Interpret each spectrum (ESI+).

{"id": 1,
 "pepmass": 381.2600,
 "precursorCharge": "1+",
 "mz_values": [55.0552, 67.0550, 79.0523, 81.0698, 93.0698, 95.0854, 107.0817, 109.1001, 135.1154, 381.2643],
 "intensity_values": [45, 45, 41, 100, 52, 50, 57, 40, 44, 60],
 "label": ["C4H7+", "C5H7+", "C6H7+", "C6H9+", "C7H9+", "C7H11+", "", "C8H13+", "C10H15+", "precursor"]}
Assignment: Best ion formula, uncertain: C22H37O5+. This scan alone may not settle the call. It comes off at 37.6 min.

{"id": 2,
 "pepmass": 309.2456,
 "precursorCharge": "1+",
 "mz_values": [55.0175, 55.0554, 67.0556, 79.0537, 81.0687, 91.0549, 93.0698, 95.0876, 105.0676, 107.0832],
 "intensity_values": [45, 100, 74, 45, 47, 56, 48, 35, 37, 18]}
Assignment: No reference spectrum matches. Formula: undetermined. Low-mass fragments fit 93.0698 C7H9+, 55.0554 C4H7+, 55.0175 C3H3O+. It comes off at 37.7 min.

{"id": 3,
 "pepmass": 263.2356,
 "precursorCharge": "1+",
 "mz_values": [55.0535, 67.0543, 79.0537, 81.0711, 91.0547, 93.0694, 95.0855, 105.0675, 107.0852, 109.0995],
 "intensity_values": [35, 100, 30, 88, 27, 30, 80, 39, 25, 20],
 "label": ["C4H7+", "C5H7+", "C6H7+", "", "C7H7+", "C7H9+", "C7H11+", "", "C8H11+", "C8H13+"]}
Assignment: Ion formula C18H31O+; adduct and structure open. Class: Fatty Acyls. It comes off at 37.7 min.

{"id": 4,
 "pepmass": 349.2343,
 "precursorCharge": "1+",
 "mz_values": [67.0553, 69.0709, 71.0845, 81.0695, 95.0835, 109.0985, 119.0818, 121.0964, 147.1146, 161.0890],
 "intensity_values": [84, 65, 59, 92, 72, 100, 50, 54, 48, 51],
 "label": ["C5H7+", "C5H9+", "C5H11+", "C6H9+", "", "", "", "", "", ""]}
Assignment: Best ion formula, uncertain: C19H34NaO4+. This ion alone may not settle the call. It comes off at 37.8 min.

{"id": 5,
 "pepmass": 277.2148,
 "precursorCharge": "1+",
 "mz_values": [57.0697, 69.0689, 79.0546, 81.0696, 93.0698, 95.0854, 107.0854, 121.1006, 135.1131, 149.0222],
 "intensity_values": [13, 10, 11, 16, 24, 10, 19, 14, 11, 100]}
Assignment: Ion formula C18H29O2+; adduct and structure open. Much of the strong signal is not assigned to this ion. It comes off at 37.9 min.

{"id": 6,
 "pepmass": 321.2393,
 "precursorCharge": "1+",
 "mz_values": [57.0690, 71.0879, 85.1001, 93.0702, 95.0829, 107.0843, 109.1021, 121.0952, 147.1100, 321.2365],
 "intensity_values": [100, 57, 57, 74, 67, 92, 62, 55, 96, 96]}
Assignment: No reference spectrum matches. Formula: undetermined. Low-mass fragments fit 109.1021 C8H13+, 93.0702 C7H9+, 85.1001 C6H13+, 57.0690 C4H9+. It comes off at 38.0 min.

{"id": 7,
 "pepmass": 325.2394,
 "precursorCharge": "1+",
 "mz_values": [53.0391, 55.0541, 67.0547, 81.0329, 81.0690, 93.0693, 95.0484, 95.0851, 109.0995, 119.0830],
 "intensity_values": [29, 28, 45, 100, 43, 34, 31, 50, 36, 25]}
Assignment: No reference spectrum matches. Formula: undetermined. Low-mass fragments fit 95.0851 C7H11+, 67.0547 C5H7+, 55.0541 C4H7+, 53.0391 C4H5+. It comes off at 38.0 min.

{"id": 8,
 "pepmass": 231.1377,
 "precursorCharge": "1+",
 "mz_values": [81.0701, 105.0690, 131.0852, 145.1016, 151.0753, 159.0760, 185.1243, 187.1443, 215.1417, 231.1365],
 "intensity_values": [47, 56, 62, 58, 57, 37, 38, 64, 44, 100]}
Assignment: Ion formula C15H19O2+; adduct and structure open. It comes off at 38.4 min.

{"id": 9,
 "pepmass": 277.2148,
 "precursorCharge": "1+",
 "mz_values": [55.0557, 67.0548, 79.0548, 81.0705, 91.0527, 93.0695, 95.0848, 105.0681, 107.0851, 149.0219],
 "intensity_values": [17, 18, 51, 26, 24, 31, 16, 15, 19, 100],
 "label": ["", "C5H7+", "C6H7+", "C6H9+", "C7H7+", "C7H9+", "C7H11+", "C8H9+", "C8H11+", ""]}
Assignment: Ion formula C18H29O2+; adduct and structure open. It comes off at 38.6 min.

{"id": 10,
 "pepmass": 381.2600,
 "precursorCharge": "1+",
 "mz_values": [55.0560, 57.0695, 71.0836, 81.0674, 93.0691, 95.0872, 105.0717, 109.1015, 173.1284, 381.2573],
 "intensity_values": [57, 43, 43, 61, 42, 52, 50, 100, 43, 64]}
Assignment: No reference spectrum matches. Formula: undetermined. Low-mass fragments fit 109.1015 C8H13+, 57.0695 C4H9+. It comes off at 38.8 min.

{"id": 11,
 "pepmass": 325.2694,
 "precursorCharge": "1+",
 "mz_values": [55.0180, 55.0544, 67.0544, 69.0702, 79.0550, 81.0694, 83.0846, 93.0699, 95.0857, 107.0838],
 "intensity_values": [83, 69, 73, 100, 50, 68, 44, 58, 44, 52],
 "label": ["C3H3O+", "C4H7+", "C5H7+", "C5H9+", "C6H7+", "C6H9+", "C6H11+", "C7H9+", "C7H11+", "C8H11+"]}
Assignment: Tentatively the lipid MG 17:1 (C20H38O4, [M+H-H2O]+). It comes off at 38.8 min.

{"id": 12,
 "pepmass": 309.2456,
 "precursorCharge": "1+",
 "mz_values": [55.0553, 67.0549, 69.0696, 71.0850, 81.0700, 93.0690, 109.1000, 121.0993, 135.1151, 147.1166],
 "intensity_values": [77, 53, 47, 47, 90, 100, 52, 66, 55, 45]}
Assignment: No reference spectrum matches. Formula: undetermined. Low-mass fragments fit 81.0700 C6H9+, 71.0850 C5H11+, 69.0696 C5H9+, 67.0549 C5H7+, 55.0553 C4H7+. It comes off at 38.9 min.

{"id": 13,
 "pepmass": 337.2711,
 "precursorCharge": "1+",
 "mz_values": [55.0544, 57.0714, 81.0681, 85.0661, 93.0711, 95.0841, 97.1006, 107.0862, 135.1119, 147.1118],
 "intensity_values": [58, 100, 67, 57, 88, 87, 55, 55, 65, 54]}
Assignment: Best ion formula, uncertain: C21H37O3+. This scan alone may not settle the call. It comes off at 38.9 min.

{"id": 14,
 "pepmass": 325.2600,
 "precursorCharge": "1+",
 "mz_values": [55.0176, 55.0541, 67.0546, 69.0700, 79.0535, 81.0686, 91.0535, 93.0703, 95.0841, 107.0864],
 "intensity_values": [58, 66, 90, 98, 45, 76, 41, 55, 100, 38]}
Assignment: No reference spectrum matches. Formula: undetermined. Low-mass fragments fit 107.0864 C8H11+, 93.0703 C7H9+, 69.0700 C5H9+, 67.0546 C5H7+, 55.0541 C4H7+, 55.0176 C3H3O+. It comes off at 39.0 min.

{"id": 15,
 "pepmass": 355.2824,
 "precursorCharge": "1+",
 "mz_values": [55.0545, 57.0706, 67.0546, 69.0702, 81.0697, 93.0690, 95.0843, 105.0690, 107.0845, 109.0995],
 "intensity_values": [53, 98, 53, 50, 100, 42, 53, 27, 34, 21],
 "label": ["C4H7+", "C4H9+", "C5H7+", "C5H9+", "C6H9+", "C7H9+", "C7H11+", "C8H9+", "C8H11+", "C8H13+"]}
Assignment: Likely formula C21H38O4 ([M+H]+, ion C21H39O4+). It comes off at 39.1 min.

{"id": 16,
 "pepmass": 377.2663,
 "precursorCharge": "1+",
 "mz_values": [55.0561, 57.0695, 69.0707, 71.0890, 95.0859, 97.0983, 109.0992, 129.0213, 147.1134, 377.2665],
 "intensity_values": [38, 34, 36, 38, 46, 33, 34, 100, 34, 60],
 "label": ["", "C4H9+", "C5H9+", "", "C7H11+", "", "", "", "", "precursor"]}
Assignment: Ion formula C21H38NaO4+; adduct and structure open. This ion alone may not settle the call. It comes off at 39.1 min.

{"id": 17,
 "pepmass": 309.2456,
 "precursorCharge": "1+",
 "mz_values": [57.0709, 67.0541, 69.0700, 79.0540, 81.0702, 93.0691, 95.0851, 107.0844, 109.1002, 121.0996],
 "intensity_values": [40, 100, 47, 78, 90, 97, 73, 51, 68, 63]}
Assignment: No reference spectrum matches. Formula: undetermined. Low-mass fragments fit 95.0851 C7H11+, 81.0702 C6H9+, 79.0540 C6H7+, 69.0700 C5H9+, 67.0541 C5H7+, 57.0709 C4H9+. It comes off at 39.2 min.

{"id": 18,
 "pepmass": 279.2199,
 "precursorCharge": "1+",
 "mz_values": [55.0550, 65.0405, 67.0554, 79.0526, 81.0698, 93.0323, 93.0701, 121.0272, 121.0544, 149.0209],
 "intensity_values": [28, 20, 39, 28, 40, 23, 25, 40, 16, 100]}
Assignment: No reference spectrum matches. Formula: undetermined. Low-mass fragments fit 67.0554 C5H7+, 55.0550 C4H7+. It comes off at 39.4 min.

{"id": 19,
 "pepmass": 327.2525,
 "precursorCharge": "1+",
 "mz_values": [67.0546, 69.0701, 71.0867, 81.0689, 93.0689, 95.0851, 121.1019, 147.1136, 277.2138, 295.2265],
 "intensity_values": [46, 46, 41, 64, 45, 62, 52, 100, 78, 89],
 "label": ["C5H7+", "C5H9+", "C5H11+", "C6H9+", "C7H9+", "C7H11+", "", "", "C18H29O2+ loss of CH6O2", "C18H31O3+ loss of CH4O"]}
Assignment: Likely formula C19H34O4 ([M+H]+, ion C19H35O4+). It comes off at 39.8 min.

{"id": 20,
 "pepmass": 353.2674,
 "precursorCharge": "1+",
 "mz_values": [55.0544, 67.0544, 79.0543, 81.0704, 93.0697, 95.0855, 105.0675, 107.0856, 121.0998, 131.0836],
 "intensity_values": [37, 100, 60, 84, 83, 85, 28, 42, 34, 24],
 "label": ["C4H7+", "C5H7+", "C6H7+", "C6H9+", "C7H9+", "C7H11+", "", "C8H11+", "", ""]}
Assignment: Likely the lipid MG 18:3 (C21H36O4, [M+H]+). It comes off at 39.8 min.

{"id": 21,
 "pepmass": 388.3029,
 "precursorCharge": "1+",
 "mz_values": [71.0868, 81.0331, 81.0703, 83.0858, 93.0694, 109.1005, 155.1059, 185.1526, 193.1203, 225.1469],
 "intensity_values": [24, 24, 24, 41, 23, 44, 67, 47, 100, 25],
 "label": ["", "C5H5O+", "C6H9+", "C6H11+", "C7H9+", "C8H13+", "C9H15O2+", "C11H21O2+", "C12H17O2+", ""]}
Assignment: Best ion formula, uncertain: C21H42NO5+. This scan alone may not settle the call. It comes off at 39.9 min.

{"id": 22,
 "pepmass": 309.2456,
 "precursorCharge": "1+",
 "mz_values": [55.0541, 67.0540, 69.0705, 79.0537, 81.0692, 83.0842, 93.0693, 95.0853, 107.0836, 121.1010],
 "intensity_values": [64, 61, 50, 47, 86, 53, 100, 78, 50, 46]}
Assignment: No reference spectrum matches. Formula: undetermined. Low-mass fragments fit 95.0853 C7H11+, 83.0842 C6H11+, 69.0705 C5H9+, 67.0540 C5H7+, 55.0541 C4H7+. It comes off at 40.0 min.

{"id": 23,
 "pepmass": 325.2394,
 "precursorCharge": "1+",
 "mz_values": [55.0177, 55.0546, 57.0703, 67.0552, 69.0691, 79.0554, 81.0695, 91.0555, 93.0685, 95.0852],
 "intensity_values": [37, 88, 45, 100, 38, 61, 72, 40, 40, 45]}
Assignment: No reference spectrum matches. Formula: undetermined. Low-mass fragments fit 95.0852 C7H11+, 81.0695 C6H9+, 69.0691 C5H9+, 67.0552 C5H7+, 57.0703 C4H9+, 55.0546 C4H7+, 55.0177 C3H3O+. It comes off at 40.1 min.

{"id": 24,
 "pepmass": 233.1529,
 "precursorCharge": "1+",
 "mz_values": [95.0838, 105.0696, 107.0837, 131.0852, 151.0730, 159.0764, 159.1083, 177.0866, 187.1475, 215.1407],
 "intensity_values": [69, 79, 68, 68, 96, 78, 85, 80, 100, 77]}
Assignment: Ion formula C15H21O2+; adduct and structure open. It comes off at 40.1 min.

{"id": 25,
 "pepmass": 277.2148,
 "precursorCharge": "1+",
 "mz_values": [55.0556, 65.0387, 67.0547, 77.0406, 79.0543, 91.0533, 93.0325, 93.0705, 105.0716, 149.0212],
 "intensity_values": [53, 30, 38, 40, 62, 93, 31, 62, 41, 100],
 "label": ["", "C5H5+", "C5H7+", "", "C6H7+", "C7H7+", "C6H5O+", "C7H9+", "", ""]}
Assignment: Ion formula C18H29O2+; adduct and structure open. It comes off at 40.1 min.

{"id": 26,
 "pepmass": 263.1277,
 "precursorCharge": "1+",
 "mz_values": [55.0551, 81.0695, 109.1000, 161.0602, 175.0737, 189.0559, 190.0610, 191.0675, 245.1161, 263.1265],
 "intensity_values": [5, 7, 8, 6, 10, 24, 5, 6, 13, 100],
 "label": ["C4H7+", "C6H9+", "C8H13+", "C10H9O2+", "C11H11O2+ loss of C4H8O2", "", "", "C11H11O3+ loss of C4H8O", "C15H17O3+ loss of H2O", "precursor"]}
Assignment: Ion formula C15H19O4+; adduct and structure open. It comes off at 40.2 min.

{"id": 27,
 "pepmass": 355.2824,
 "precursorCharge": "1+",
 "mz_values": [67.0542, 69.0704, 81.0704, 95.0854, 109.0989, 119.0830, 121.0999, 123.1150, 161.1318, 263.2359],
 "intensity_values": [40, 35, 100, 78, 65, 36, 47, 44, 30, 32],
 "label": ["C5H7+", "C5H9+", "C6H9+", "C7H11+", "", "", "", "C9H15+", "C12H17+", "C18H31O+ loss of C3H8O3"]}
Assignment: Likely formula C21H38O4 ([M+H]+, ion C21H39O4+). This scan alone may not settle the call. It comes off at 40.4 min.

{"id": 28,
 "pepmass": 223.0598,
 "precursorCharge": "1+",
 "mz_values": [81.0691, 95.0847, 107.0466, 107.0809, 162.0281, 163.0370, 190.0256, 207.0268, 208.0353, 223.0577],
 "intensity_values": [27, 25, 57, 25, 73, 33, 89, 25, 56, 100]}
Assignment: Likely Isofraxidin, COc1cc2ccc(=O)oc2c(OC)c1O or a close isomer (C11H10O5, [M+H]+). It comes off at 40.4 min.

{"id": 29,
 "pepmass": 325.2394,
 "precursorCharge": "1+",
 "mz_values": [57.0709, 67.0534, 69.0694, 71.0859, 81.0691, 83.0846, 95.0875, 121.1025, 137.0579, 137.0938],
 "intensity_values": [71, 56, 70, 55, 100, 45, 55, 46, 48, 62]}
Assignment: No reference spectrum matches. Formula: undetermined. Low-mass fragments fit 83.0846 C6H11+, 71.0859 C5H11+, 69.0694 C5H9+, 57.0709 C4H9+. It comes off at 40.5 min.

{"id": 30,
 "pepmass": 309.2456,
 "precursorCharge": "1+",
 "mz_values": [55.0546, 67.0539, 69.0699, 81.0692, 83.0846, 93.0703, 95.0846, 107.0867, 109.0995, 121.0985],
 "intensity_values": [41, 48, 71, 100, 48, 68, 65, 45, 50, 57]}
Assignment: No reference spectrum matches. Formula: undetermined. Low-mass fragments fit 93.0703 C7H9+, 83.0846 C6H11+, 69.0699 C5H9+, 67.0539 C5H7+, 55.0546 C4H7+. It comes off at 40.9 min.

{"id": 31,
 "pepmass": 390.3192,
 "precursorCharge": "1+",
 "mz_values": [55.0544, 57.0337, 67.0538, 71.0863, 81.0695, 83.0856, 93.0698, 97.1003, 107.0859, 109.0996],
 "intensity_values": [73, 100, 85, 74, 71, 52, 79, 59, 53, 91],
 "label": ["C4H7+", "C3H5O+", "C5H7+", "C5H11+", "C6H9+", "C6H11+", "C7H9+", "C7H13+", "C8H11+", "C8H13+"]}
Assignment: Likely formula C21H40O5 ([M+NH4]+, ion C21H44NO5+). It comes off at 41.0 min.

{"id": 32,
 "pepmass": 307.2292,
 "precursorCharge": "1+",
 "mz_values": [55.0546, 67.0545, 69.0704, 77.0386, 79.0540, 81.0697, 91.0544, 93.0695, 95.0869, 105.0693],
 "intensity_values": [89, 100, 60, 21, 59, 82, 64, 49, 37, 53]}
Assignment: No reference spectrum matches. Ranked ion formulas (unconfirmed): C16H35O3S+ (score 0.67, explains 84%). If right, neutral C16H34O3S, [M+H]+. Under C16H35O3S+: main product ions: 105.0693 C8H9+, 93.0695 C7H9+, 91.0544 C7H7+, 81.0697 C6H9+, 79.0540 C6H7+, 77.0386 C6H5+, 69.0704 C5H9+, 67.0545 C5H7+, 55.0546 C4H7+. It comes off at 41.1 min.

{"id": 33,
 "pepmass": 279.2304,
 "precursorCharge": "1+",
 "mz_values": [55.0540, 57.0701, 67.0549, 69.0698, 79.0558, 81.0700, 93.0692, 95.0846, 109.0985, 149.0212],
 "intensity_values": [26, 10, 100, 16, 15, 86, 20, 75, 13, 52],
 "label": ["C4H7+", "C4H9+", "C5H7+", "C5H9+", "", "C6H9+", "C7H9+", "C7H11+", "", ""]}
Assignment: Tentatively the lipid FA 18:2;O (C18H32O3, [M+H-H2O]+). It comes off at 41.1 min.

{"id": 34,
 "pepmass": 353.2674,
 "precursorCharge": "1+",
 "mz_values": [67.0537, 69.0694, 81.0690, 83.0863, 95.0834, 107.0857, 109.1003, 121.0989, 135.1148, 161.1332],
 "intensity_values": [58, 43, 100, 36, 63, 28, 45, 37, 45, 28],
 "label": ["C5H7+", "C5H9+", "C6H9+", "C6H11+", "", "C8H11+", "C8H13+", "", "C10H15+", "C12H17+"]}
Assignment: Likely the lipid MG 18:3 (C21H36O4, [M+H]+). It comes off at 41.2 min.

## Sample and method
Source: Sarcandra hainanensis
Instrument: 6520B Q-TOF LC/MS
Study design: UPLC-MS/MS profiling of a Sarcandra hainanensis plant extract to discover lindenane sesquiterpenoids. Runs differ only by the precursor m/z range acquired; there is no comparison between experimental groups.
Sample metadata: material: plant extract
Dataset: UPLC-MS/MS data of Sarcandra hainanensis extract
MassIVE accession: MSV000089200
